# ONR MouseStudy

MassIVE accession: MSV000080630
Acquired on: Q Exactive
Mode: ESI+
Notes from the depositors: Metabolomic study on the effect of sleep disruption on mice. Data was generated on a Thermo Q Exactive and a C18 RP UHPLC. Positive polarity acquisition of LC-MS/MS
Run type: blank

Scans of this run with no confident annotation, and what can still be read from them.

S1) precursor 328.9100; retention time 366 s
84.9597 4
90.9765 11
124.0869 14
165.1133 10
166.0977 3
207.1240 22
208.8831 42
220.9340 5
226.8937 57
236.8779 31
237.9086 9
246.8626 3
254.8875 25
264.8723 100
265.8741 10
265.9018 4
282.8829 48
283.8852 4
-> Likely inorganic or metal-containing ion. (p = 0.80)

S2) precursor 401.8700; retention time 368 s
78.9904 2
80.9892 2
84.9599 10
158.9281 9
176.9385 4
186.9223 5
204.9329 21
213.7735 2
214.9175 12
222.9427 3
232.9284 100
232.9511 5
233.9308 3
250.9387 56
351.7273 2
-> Likely inorganic or metal-containing ion. (p = 0.80)

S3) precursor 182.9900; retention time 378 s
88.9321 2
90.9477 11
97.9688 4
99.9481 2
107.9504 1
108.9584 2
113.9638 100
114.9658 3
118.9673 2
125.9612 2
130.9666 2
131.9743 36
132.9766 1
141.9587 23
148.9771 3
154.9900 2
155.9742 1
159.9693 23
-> Likely inorganic or metal-containing ion. (p = 0.80)

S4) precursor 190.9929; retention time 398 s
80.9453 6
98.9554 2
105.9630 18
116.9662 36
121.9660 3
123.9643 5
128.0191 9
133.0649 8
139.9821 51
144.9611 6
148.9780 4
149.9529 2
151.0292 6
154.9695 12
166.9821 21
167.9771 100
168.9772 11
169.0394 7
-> Likely inorganic or metal-containing ion. (p = 0.80)

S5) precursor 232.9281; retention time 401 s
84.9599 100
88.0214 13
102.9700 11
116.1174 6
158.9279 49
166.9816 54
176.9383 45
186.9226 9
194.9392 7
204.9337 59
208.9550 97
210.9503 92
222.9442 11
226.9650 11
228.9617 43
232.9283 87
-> Likely inorganic or metal-containing ion. (p = 0.80)

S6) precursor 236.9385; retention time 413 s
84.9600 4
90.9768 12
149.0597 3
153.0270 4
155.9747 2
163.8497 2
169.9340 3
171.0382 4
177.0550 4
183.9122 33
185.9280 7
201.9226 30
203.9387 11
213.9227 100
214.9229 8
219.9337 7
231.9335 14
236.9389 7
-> Likely inorganic or metal-containing ion. (p = 0.80)

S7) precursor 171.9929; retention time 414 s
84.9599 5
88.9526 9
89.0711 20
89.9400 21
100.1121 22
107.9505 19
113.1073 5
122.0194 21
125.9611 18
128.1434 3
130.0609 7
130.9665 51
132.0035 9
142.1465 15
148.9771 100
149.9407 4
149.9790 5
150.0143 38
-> Likely inorganic or metal-containing ion. This scan alone may not settle the call. (p = 0.78)

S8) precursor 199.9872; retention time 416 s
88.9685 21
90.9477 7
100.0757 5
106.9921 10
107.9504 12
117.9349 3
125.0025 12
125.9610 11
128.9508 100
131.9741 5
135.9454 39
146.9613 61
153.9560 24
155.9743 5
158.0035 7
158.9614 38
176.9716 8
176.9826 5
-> Likely inorganic or metal-containing ion. (p = 0.80)

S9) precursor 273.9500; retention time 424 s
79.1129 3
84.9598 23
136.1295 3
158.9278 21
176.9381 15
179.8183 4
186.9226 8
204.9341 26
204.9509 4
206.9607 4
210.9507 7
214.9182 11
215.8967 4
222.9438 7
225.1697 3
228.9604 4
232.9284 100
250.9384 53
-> Likely inorganic or metal-containing ion. (p = 0.80)

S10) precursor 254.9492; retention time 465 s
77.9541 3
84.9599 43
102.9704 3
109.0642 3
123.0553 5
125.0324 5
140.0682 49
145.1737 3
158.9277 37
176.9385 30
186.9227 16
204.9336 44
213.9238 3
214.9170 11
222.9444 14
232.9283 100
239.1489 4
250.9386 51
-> Likely inorganic or metal-containing ion. (p = 0.80)

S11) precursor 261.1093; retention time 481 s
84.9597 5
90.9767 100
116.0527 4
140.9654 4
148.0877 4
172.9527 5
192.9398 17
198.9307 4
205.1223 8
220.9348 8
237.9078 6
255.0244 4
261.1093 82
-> Likely inorganic or metal-containing ion. (p = 0.80)

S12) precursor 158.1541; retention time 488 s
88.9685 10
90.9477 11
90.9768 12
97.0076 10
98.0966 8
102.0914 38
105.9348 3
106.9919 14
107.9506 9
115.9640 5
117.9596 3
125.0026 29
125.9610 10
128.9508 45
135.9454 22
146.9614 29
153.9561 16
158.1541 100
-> Ion formula probably C9H20NO+. Some main peaks are unassigned, so the spectrum may be mixed.

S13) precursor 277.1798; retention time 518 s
80.9480 15
82.9449 7
90.9767 16
92.9605 3
147.0439 78 C9H7O2+
165.0548 100 C9H9O3+
203.1072 20 C13H15O2+ (C4H10O lost)
213.9225 18
221.1177 39 C13H17O3+ (C4H8 lost)
222.1200 5
235.1695 12 C15H23O2+ (C2H2O lost)
277.1798 5 C17H25O3+ (precursor)
-> [M+H]+ of C17H24O3; a weak lead is 3,5-Di-tert-butyl-4-hydroxycinnamic acid, (E)-, CC(C)(C)c1cc(C=CC(=O)O)cc(C(C)(C)C)c1O or something close to it. Likely class: Cinnamic acids and derivatives. (p = 0.52).
Chance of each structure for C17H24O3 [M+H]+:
  3,5-Di-tert-butyl-4-hydroxycinnamic acid, (E)-, CC(C)(C)c1cc(C=CC(=O)O)cc(C(C)(C)C)c1O 39%
  6,8-ditert-butyl-2-hydroxy-2,3-dihydrochromen-4-one, CC(C)(C)c1cc2c(c(C(C)(C)C)c1)OC(O)CC2=O 4%
  not listed 57%

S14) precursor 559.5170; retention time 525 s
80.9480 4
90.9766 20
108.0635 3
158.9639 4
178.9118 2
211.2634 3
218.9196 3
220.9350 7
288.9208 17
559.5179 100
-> Likely inorganic or metal-containing ion. (p = 0.80)

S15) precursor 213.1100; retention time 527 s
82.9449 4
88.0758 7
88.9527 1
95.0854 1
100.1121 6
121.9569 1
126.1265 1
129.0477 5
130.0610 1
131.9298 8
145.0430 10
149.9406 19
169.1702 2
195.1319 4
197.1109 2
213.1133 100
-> Likely inorganic or metal-containing ion. This scan alone may not settle the call. (p = 0.76)

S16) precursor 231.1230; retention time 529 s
83.0605 13 C4H7N2+
90.9767 3
107.0606 11 C6H7N2+
124.0876 6 C6H10N3+
130.0250 24
146.0693 5
147.0515 4
148.0867 39 C8H10N3+ (C4H5NO lost)
149.0716 22 C8H9N2O+ (C4H6N2 lost)
149.0821 3 C7H9N4+ (C5H6O lost)
150.0663 34 C7H8N3O+ (C5H7N lost)
162.9982 10
172.0874 3 C10H10N3+ (C2H5NO lost)
173.0307 16
189.1132 17 C10H13N4+ (C2H2O lost)
190.0590 3
190.0970 30 C10H12N3O+ (C2H3N lost)
231.1230 100 C12H15N4O+ (precursor)
-> Ion formula probably C12H15N4O+. This scan alone may not settle the call. (p = 0.90)

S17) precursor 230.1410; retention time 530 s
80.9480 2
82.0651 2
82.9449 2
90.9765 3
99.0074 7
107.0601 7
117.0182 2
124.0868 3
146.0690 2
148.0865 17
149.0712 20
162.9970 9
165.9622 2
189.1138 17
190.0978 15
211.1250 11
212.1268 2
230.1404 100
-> Ion formula probably C12H16N5+.

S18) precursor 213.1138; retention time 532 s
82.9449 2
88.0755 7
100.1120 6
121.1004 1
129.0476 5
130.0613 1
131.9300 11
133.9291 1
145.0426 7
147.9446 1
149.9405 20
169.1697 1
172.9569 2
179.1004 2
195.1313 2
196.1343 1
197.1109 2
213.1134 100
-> Ion formula probably C12H13N4+. Another ion of the same compound would help confirm this.

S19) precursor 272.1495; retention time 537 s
80.9485 3
84.9597 2
95.0851 2 C7H11+
124.0869 8 C6H10N3+
135.0025 3
148.0865 3 C8H10N3+
149.0707 5 C8H9N2O+
188.0784 3
192.9108 3
195.1384 10
213.1131 2 C12H13N4+ (C2H5NO lost)
230.1401 54 C12H16N5+ (C2H2O lost)
231.0864 3
231.1238 20 C12H15N4O+ (C2H3N lost)
231.1442 4
232.0691 10
267.2865 2
272.1499 100 C14H18N5O+ (precursor)
-> Ion formula probably C14H18N5O+. Another ion of the same compound would help confirm this. (p = 0.80)

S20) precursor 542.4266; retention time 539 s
82.9453 6
85.1013 9 C6H13+
87.0442 5 C4H7O2+
89.0598 100 C4H9O2+
90.9768 9
128.9538 6
133.0861 65 C6H13O3+
169.8086 5
177.1126 22 C8H17O4+
200.9521 21
243.2313 7 C15H31O2+
525.4094 8
-> [M+NH4]+ of C27H56O9; a weak lead is CCCCCCCCCCCOCCOCCOCCOCCOCCOCCOCCOCCO or something close to it. Likely class: Organooxygen compounds. (p = 0.51).
Chance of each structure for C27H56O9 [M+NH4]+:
  CCCCCCCCCCCOCCOCCOCCOCCOCCOCCOCCOCCO 35%
  not listed 65%

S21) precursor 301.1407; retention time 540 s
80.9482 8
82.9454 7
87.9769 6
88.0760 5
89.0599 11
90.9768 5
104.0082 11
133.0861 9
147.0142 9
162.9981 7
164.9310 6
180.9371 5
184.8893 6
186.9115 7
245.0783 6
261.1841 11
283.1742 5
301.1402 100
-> Ion formula probably C13H21N2O6+. The call may need more than this one scan.

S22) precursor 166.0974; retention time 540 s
83.0605 6 C4H7N2+ (C4H5NO lost)
84.0446 4
84.9598 13
85.0397 2
102.9702 2
107.0603 2
124.0870 100 C6H10N3+ (C2H2O lost)
125.0710 8 C6H9N2O+ (C2H3N lost)
125.0822 6
125.0905 6
148.0868 5 C8H10N3+ (H2O lost)
149.0709 1
150.0660 1
166.0975 35 C8H12N3O+ (precursor)
-> Likely formula C8H11N3O ([M+H]+, ion C8H12N3O+). (p = 0.87).
Chance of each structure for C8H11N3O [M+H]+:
  N-(2,5-dimethylpyrimidin-4-yl)acetamide, CC(=O)Nc1nc(C)ncc1C (in silico) 9%
  CC(=O)Nc1cnc(C)nc1C (in silico) 4%
  CC(=O)Nc1nc(C)cnc1C (in silico) 4%
  not listed 83%

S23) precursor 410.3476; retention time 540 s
80.9481 15
85.1012 12 C6H13+
89.0598 100
90.0631 3
90.9768 9
133.0860 51
140.0685 3
151.0970 3
158.9654 2
177.1122 11
184.8885 2
195.1230 6 C8H19O5+
216.9233 8
239.1487 35 C10H23O6+
240.1515 4
241.0446 2
393.3230 16 C21H45O6+ (NH3 lost)
394.3256 2
-> [M+NH4]+ of C21H44O6; a weak lead is 2-[2-[2-[2-(2-undecoxyethoxy)ethoxy]ethoxy]ethoxy]ethanol, CCCCCCCCCCCOCCOCCOCCOCCOCCO or something close to it. Likely class: Organooxygen compounds. (p = 0.52).
Chance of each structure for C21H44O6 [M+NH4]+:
  2-[2-[2-[2-(2-undecoxyethoxy)ethoxy]ethoxy]ethoxy]ethanol, CCCCCCCCCCCOCCOCCOCCOCCOCCO 38%
  CC(C)CCCCCCCCOCCOCCOCCOCCOCCO 5%
  not listed 57%

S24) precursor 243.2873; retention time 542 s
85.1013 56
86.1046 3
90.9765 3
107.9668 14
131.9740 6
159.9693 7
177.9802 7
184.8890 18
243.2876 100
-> The ion is C16H36N+. What was isolated is the M+1 isotope of that ion. (p = 0.94)

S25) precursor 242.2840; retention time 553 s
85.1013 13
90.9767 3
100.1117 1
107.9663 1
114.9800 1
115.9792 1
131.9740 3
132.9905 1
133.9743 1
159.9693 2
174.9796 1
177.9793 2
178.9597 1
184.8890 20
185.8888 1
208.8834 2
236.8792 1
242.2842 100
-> The ion is C16H36N+.
